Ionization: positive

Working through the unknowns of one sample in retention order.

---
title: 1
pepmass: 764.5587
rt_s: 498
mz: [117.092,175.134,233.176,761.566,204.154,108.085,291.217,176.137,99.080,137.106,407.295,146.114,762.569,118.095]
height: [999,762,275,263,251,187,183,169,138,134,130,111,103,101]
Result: Tentative composition C44H79NO7P+. A better scan would help confirm this.

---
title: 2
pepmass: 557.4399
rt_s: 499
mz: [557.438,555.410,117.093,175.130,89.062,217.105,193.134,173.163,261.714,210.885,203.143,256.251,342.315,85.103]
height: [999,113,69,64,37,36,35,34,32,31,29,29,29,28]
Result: Tentative composition C30H62NaO7+. Another ion of the same compound would help confirm this.

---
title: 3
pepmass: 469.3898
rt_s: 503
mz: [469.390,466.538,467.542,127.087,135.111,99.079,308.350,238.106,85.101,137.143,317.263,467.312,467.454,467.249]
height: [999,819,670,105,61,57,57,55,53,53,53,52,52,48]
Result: Small ions: 127.087 C6H11N2O+, 85.101 C6H13+. Formula: undetermined. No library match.

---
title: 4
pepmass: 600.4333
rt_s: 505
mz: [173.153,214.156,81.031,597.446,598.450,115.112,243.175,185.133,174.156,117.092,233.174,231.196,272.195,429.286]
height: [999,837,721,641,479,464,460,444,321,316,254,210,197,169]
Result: Small ions: 173.153 C10H21O2+, 115.112 C7H15O+. Formula: undetermined. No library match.

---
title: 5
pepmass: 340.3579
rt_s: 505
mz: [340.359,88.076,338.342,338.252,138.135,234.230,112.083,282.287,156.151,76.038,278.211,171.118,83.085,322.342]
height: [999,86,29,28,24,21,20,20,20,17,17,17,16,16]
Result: Tentative composition C22H46NO+.

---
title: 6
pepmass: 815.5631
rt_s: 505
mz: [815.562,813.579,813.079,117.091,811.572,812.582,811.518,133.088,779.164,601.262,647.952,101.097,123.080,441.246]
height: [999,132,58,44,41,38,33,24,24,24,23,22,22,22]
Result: Small ions: 123.080 C8H11O+, 117.091 C6H13O2+. Formula: undetermined. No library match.

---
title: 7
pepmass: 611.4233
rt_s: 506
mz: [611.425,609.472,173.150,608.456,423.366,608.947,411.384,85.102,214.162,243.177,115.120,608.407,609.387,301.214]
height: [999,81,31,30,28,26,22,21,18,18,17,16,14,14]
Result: Small ions: 85.102 C6H13+. Formula: undetermined. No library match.

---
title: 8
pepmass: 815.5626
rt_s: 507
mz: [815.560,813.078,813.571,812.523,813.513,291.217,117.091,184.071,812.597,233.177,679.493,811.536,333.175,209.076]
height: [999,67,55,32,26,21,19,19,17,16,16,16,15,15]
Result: Tentative composition C42H82NNaO10P+. What was isolated is the M+1 isotope of that ion.

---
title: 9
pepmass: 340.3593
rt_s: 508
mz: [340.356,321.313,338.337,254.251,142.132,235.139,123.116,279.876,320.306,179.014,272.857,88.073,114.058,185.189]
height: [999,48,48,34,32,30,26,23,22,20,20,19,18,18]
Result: Tentative composition C22H46NO+. A better scan would help confirm this.

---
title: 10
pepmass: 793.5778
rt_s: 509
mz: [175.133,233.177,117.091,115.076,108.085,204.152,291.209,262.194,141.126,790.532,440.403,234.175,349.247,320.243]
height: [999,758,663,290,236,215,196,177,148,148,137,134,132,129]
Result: Small ions: 117.091 C6H13O2+, 115.076 C6H11O2+. Formula: undetermined. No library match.

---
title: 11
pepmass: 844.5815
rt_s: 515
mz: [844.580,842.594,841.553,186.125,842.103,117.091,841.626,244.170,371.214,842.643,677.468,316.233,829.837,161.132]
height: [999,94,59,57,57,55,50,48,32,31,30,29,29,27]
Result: Tentative composition C47H84NNaO8P+. Another ion of the same compound would help confirm this.

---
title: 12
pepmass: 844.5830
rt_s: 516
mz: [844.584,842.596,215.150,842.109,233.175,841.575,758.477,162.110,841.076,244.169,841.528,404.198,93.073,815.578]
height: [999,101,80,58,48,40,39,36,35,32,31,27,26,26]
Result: Tentative composition C47H84NNaO8P+. Another ion of the same compound would help confirm this.

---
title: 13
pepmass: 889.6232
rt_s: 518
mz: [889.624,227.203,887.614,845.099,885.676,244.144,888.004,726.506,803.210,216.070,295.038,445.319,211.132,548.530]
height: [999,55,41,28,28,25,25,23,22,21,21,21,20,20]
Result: Tentative composition C46H90NaO14+. A better scan would help confirm this.

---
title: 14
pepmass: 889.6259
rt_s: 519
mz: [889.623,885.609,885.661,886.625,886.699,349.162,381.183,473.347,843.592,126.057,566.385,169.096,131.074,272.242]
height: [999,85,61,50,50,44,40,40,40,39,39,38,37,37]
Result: Tentative composition C46H90NaO14+. A better scan would help confirm this.

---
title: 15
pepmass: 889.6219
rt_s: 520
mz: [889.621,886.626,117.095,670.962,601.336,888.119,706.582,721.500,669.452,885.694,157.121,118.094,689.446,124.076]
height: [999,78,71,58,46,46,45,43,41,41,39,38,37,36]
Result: Tentative composition C46H90NaO14+. A better scan would help confirm this.

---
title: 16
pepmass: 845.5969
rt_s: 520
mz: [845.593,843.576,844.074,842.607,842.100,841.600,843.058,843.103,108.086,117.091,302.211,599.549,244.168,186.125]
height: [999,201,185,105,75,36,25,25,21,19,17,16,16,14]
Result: Tentative composition C44H86NaO13+. A better scan would help confirm this.

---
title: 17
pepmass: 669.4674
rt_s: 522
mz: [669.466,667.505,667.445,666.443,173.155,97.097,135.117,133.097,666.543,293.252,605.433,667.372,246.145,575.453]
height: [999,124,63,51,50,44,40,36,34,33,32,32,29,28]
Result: Small ions: 135.117 C10H15+, 133.097 C5H13N2O2+. Formula: undetermined. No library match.

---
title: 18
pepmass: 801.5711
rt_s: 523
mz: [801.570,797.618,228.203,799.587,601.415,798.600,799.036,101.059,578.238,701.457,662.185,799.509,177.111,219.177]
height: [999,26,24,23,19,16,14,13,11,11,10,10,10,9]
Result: Tentative composition C42H82NaO12+. A better scan would help confirm this.

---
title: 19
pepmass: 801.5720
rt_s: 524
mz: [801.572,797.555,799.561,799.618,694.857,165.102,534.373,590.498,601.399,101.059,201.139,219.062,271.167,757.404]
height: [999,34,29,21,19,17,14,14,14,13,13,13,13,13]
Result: Tentative composition C42H82NaO12+. A better scan would help confirm this.

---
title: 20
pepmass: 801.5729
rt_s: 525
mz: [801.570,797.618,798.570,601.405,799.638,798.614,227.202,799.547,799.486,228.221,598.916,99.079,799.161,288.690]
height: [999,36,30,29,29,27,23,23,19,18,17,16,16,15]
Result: Tentative composition C42H82NaO12+. A better scan would help confirm this.

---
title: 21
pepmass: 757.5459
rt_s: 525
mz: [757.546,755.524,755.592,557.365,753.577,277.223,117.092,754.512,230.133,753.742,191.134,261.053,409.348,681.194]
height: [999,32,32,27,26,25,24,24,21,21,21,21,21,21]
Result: Tentative composition C40H78NaO11+. Another ion of the same compound would help confirm this.

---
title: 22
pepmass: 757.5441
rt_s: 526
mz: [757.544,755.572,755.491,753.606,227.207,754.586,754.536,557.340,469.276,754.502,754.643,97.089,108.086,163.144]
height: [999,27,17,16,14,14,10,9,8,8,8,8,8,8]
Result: Tentative composition C40H78NaO11+. Another ion of the same compound would help confirm this.

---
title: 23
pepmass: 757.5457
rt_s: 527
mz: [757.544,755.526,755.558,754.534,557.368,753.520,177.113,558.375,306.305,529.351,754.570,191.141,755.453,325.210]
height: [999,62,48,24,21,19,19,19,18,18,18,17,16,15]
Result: Tentative composition C40H78NaO11+. Another ion of the same compound would help confirm this.

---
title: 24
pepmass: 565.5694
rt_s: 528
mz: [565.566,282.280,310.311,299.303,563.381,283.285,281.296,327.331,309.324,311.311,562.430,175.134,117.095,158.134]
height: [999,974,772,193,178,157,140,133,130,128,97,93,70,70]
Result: Composition C36H73N2O2+; not identified further. A better scan would help confirm this.

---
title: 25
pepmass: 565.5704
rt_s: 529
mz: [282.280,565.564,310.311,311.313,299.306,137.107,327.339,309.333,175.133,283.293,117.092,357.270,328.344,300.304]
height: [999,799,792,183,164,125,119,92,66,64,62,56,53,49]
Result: Composition C36H73N2O2+; not identified further. A better scan would help confirm this.

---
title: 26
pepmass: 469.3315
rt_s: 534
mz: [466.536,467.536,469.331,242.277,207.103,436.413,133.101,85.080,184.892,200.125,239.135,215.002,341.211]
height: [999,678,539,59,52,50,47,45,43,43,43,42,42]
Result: Tentative composition C30H45O4+. Much of the strong signal is not assigned to this ion.

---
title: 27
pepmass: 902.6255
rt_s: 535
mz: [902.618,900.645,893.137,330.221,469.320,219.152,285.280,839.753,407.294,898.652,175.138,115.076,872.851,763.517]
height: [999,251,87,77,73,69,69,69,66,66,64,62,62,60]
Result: Small ions: 115.076 C6H11O2+. Formula: undetermined. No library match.

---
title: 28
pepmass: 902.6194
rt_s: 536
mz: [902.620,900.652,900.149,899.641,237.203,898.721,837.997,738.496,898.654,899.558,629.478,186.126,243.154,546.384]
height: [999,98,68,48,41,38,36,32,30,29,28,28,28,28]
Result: Formula: undetermined. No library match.

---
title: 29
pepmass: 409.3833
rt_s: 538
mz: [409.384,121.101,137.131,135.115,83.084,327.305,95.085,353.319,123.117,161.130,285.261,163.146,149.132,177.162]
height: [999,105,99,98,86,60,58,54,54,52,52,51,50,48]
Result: Composition C30H49+; not identified further.
